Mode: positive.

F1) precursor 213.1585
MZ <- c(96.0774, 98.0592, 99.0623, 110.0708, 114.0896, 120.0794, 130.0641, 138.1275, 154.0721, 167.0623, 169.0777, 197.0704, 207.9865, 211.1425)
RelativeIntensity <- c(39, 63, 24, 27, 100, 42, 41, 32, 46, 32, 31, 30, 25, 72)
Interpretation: Ion formula probably C11H21N2O2+. This scan alone may not settle the call. Some main peaks are unassigned, so the spectrum may be mixed. Retention time: 267 s.

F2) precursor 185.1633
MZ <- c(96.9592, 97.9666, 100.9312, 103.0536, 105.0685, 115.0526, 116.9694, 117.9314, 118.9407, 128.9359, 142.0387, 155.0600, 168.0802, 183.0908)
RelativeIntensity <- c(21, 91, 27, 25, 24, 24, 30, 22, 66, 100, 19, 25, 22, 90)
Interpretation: Ion formula probably C10H21N2O+. This scan alone may not settle the call. Some main peaks are unassigned, so the spectrum may be mixed. Retention time: 268 s.

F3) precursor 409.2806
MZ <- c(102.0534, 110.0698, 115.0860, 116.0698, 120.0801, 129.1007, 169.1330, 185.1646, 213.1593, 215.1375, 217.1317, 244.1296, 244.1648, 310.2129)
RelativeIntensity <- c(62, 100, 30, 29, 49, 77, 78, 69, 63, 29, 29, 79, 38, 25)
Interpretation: Low-mass fragments fit 169.1330 C9H17N2O+, 120.0801 C8H10N+, 116.0698 C5H10NO2+, 115.0860 C5H11N2O+, 102.0534 C4H8NO2+. Possible markers: 120.0801 (phenylalanine immonium). Formula: undetermined. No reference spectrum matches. Retention time: 268 s.

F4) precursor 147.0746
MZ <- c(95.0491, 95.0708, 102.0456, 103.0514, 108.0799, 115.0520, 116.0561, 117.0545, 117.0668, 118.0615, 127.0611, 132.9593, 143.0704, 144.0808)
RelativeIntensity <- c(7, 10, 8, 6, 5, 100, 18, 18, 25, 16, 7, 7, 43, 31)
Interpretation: Formula: undetermined. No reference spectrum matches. Retention time: 269 s.

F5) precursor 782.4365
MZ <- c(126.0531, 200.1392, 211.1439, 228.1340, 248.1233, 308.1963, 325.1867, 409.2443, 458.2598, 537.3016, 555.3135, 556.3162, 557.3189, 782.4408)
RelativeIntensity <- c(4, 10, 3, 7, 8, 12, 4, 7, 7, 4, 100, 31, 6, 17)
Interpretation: Tentatively CCC(C)C(NC(=O)C(N)CC(N)=O)C(=O)N1CCCC1C(=O)N1CCCC1C(=O)NC(CC(C)C)C(=O)NC(C(=O)NC(CCC(N)=O)C(=O)O)C(C)O or a related isomer (C35H59N9O11, [M+H]+). Likely class: Polypeptides. Estimated probability 0.52. Retention time: 270 s.
Possible structures for C35H59N9O11 [M+H]+ (probability): CCC(C)C(NC(=O)C(N)CC(N)=O)C(=O)N1CCCC1C(=O)N1CCCC1C(=O)NC(CC(C)C)C(=O)NC(C(=O)NC(CCC(N)=O)C(=O)O)C(C)O: 0.26; something else: 0.74

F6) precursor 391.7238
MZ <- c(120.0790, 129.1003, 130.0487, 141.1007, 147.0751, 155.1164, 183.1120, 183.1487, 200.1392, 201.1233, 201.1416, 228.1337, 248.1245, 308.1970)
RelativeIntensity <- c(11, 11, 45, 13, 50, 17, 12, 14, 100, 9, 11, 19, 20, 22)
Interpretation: Low-mass fragments fit 130.0487 C5H8NO3+. Formula: undetermined. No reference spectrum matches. Retention time: 272 s.

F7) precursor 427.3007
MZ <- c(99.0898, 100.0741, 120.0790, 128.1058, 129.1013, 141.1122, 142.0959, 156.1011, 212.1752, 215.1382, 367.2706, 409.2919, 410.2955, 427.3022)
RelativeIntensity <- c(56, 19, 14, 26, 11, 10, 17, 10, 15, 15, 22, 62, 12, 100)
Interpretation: Ion formula C20H39N6O4+; adduct and structure open. Likely class: Carboxylic acids and derivatives. Estimated probability 1.00. Retention time: 276 s.
Peaks: 427.3022 C20H39N6O4+ precursor; 215.1382 C10H19N2O3+; 156.1011 C8H14NO2+; 142.0959 C6H12N3O+; 141.1122 C6H13N4+; 129.1013 C6H13N2O+; 128.1058 C7H14NO+; 120.0790 C8H10N+; 100.0741 C5H10NO+; 99.0898 C5H11N2+

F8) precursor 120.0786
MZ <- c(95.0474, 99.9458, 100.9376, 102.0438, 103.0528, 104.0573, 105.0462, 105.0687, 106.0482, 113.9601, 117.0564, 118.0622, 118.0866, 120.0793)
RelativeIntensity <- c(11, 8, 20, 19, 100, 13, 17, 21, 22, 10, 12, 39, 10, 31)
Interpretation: Low-mass fragments fit 105.0687 C8H9+. Formula: undetermined. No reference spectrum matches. Retention time: 277 s.

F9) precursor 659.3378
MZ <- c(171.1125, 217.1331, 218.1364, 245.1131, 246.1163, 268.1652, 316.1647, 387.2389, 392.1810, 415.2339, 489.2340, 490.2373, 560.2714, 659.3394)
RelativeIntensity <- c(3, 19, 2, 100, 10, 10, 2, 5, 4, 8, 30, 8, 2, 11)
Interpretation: [M+H]+ of C32H46N6O9; probably CC(NC(=O)C(N)C(C)C)C(=O)N1CCCC1C(=O)NC(Cc1ccccc1)C(=O)N1CCCC1C(=O)NC(CCC(=O)O)C(=O)O or a near isomer. Likely class: Carboxylic acids and derivatives. Estimated probability 0.80. Retention time: 278 s.
Peaks: 659.3394 C32H47N6O9+ precursor; 489.2340 C29H33N2O5+ (C3H14N4O4 lost); 217.1331 C13H17N2O+
Possible structures for C32H46N6O9 [M+H]+ (probability): CC(NC(=O)C(N)C(C)C)C(=O)N1CCCC1C(=O)NC(Cc1ccccc1)C(=O)N1CCCC1C(=O)NC(CCC(=O)O)C(=O)O: 0.80; something else: 0.20

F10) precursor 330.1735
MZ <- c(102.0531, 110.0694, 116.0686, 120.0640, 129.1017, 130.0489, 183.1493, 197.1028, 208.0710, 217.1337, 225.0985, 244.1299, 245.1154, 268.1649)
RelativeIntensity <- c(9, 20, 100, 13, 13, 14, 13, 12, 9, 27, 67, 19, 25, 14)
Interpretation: Low-mass fragments fit 130.0489 C5H8NO3+, 120.0640 C4H10NO3+, 116.0686 C5H10NO2+, 102.0531 C4H8NO2+. Formula: undetermined. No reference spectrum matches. Retention time: 282 s.

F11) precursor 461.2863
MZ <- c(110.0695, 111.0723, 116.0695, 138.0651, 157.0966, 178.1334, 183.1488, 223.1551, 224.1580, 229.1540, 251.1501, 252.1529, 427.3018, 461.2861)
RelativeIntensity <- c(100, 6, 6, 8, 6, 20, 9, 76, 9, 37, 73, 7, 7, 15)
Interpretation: Ion formula probably C23H37N6O4+. Estimated probability 0.57. Retention time: 284 s.
Peaks: 461.2861 C23H37N6O4+ precursor; 251.1501 C17H19N2+; 229.1540 C11H21N2O3+; 183.1488 C10H19N2O+; 157.0966 C7H13N2O2+; 138.0651 C6H8N3O+; 116.0695 C5H10NO2+; 110.0695 C5H8N3+

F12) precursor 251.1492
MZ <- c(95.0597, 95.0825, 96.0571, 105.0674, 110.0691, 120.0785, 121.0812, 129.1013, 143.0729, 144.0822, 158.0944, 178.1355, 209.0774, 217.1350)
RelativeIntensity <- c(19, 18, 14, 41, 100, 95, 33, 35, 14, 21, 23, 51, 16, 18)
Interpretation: Low-mass fragments fit 95.0597 C5H7N2+. Formula: undetermined. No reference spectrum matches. Retention time: 285 s.

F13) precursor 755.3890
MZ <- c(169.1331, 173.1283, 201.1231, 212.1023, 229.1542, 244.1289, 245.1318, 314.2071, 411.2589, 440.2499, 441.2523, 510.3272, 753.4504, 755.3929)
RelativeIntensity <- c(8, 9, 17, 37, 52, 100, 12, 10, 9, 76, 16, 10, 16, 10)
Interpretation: Ion C33H55N8O12+, likely [M+H]+ of C33H54N8O12; structure open. This scan alone may not settle the call. Estimated probability 0.88. Retention time: 288 s.
Peaks: 755.3929 C33H55N8O12+ precursor; 440.2499 C25H34N3O4+; 201.1231 C9H17N2O3+; 169.1331 C9H17N2O+

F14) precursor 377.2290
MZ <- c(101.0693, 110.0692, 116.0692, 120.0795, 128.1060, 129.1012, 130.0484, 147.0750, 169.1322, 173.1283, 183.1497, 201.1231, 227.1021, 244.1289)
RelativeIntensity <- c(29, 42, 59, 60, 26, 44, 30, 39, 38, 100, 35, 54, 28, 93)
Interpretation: Low-mass fragments fit 130.0484 C5H8NO3+, 120.0795 C8H10N+, 116.0692 C5H10NO2+, 101.0693 C4H9N2O+. Possible markers: 120.0795 (phenylalanine immonium). Formula: undetermined. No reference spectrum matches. Retention time: 291 s.

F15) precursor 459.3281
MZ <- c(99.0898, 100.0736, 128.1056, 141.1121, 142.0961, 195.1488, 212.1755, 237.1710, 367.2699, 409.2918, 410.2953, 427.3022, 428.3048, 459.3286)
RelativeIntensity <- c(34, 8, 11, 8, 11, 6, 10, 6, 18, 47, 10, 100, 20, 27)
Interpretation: Low-mass fragments fit 99.0898 C5H11N2+. Formula: undetermined. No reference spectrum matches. Retention time: 292 s.

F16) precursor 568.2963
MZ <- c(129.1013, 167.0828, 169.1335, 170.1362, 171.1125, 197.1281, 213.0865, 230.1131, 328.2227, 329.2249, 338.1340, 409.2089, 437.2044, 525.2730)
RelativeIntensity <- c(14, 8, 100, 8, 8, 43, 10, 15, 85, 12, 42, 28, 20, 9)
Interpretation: Ion C26H42N5O9+, likely [M+H]+ of C26H41N5O9; structure open. Likely class: Polypeptides. Estimated probability 0.78. Retention time: 292 s.
Peaks: 437.2044 C25H29N2O5+ (CH13N3O4 lost); 409.2089 C24H29N2O4+ (C2H13N3O5 lost); 338.1340 C15H20N3O6+; 328.2227 C21H30NO2+; 213.0865 C9H13N2O4+; 197.1281 C10H17N2O2+; 171.1125 C8H15N2O2+; 167.0828 C13H11+; 129.1013 C6H13N2O+

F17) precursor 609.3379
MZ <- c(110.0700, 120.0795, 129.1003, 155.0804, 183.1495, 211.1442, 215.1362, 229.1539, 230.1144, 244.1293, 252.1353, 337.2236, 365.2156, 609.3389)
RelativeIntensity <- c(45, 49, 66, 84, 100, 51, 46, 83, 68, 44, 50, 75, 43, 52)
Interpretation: Low-mass fragments fit 120.0795 C8H10N+. Possible markers: 120.0795 (phenylalanine immonium). Formula: undetermined. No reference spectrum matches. Retention time: 299 s.

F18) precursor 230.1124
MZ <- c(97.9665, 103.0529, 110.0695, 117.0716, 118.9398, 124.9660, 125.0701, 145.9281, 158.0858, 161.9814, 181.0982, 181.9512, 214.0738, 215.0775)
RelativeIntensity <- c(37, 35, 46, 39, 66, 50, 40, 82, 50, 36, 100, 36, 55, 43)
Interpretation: Formula: undetermined. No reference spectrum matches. Retention time: 302 s.

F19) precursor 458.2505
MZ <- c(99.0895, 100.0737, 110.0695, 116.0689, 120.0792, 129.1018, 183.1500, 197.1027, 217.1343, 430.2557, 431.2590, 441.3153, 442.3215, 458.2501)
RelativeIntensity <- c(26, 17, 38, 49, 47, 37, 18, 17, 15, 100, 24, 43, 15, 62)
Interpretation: Ion formula probably C22H32N7O4+. This scan alone may not settle the call. Estimated probability 0.70. Retention time: 304 s.
Peaks: 458.2501 C22H32N7O4+ precursor; 129.1018 C6H13N2O+; 120.0792 C8H10N+; 116.0689 C5H10NO2+; 110.0695 C5H8N3+; 100.0737 C5H10NO+; 99.0895 C5H11N2+

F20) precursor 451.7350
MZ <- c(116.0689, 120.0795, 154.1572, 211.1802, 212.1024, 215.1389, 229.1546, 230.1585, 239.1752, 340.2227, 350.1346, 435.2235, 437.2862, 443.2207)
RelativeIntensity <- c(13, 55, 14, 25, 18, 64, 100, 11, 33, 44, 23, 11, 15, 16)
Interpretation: Low-mass fragments fit 154.1572 C10H20N+, 120.0795 C8H10N+, 116.0689 C5H10NO2+. Possible markers: 120.0795 (phenylalanine immonium). Formula: undetermined. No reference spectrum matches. Retention time: 320 s.

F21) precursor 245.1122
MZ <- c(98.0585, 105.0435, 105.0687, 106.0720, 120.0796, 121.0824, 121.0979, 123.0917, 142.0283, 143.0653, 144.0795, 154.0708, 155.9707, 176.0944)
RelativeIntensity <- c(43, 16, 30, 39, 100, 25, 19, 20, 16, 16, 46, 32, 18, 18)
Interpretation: Ion formula probably C10H17N2O5+. This spectrum alone may not be enough to confirm it. Estimated probability 0.65. Retention time: 337 s.
Peaks: 154.0708 C4H12NO5+ (C6H5N lost); 123.0917 C7H11N2+ (C3H6O5 lost); 120.0796 C8H10N+ (C2H7NO5 lost); 105.0687 C8H9+ (C2H8N2O5 lost); 105.0435 C6H5N2+ (C4H12O5 lost); 98.0585 C5H8NO+ (C5H9NO4 lost)

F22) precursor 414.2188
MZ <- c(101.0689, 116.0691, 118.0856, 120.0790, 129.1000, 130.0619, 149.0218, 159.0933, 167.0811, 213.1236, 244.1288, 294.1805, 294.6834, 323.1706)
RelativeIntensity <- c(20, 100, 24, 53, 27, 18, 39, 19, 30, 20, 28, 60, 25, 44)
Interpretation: Low-mass fragments fit 118.0856 C5H12NO2+, 116.0691 C5H10NO2+, 101.0689 C4H9N2O+. Ranked ion formulas (unconfirmed): C23H32N3O2S+, score 0.17. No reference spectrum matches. Retention time: 341 s.

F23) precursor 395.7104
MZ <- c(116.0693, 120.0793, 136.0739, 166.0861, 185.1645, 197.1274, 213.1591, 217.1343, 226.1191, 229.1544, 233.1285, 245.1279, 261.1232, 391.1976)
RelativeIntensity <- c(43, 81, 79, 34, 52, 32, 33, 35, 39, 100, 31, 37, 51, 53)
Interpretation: Low-mass fragments fit 116.0693 C5H10NO2+. Formula: undetermined. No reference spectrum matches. Retention time: 347 s.

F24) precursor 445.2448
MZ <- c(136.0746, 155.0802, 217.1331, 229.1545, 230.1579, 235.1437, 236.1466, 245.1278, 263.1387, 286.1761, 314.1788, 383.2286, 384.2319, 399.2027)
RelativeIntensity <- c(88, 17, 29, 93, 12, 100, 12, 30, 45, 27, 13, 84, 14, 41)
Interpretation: Mass differences fit C2H6O to 399.2027. Formula: undetermined. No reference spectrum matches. Retention time: 363 s.

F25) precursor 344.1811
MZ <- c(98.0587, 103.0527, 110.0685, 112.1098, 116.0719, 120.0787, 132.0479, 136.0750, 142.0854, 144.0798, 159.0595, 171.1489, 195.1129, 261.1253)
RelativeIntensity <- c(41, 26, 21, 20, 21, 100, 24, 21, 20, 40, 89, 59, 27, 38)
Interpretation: Ion formula probably C15H26N3O6+. This spectrum alone may not be enough to confirm it. Estimated probability 0.63. Retention time: 363 s.
Peaks: 171.1489 C9H19N2O+ (C6H7NO5 lost); 144.0798 C10H10N+; 142.0854 C7H12NO2+; 136.0750 C8H10NO+; 120.0787 C8H10N+; 112.1098 C7H14N+; 103.0527 C8H7+; 98.0587 C5H8NO+

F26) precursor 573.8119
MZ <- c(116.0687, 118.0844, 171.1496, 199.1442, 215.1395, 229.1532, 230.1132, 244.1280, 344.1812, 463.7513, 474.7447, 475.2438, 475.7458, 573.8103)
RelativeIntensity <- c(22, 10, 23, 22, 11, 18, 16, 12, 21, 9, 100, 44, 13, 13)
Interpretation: Low-mass fragments fit 118.0844 C5H12NO2+, 116.0687 C5H10NO2+. Formula: undetermined. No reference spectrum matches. Retention time: 364 s.

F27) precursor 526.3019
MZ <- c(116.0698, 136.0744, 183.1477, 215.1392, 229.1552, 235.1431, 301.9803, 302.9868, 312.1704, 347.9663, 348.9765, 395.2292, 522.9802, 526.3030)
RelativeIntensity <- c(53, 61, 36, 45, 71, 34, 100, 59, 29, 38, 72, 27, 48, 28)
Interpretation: Low-mass fragments fit 116.0698 C5H10NO2+. Formula: undetermined. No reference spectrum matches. Retention time: 367 s.

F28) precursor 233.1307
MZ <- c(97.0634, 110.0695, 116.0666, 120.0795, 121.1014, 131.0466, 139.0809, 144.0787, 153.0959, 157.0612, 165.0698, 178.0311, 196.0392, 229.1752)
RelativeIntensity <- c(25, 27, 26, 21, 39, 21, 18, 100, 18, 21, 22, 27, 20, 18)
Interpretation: Formula: undetermined. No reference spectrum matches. Retention time: 368 s.

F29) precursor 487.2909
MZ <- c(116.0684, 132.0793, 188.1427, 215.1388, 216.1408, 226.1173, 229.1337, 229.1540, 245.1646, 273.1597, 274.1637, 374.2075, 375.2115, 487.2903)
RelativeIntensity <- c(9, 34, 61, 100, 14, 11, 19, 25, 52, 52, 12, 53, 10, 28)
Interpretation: Ion C26H39N4O5+, likely [M+H]+ of C26H38N4O5; structure open. Estimated probability 0.76. Retention time: 380 s.
Peaks: 487.2903 C26H39N4O5+ precursor; 374.2075 C25H28NO2+ (CH11N3O3 lost); 229.1540 C11H21N2O3+; 226.1173 C10H16N3O3+; 188.1427 C13H18N+; 132.0793 C9H10N+; 116.0684 C5H10NO2+

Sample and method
Sample origin: Xenorhabdus
MS platform: impact
Preparation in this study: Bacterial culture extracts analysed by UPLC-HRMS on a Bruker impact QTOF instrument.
Dataset: Xenorhabdus Photorhabdus GoetheUni
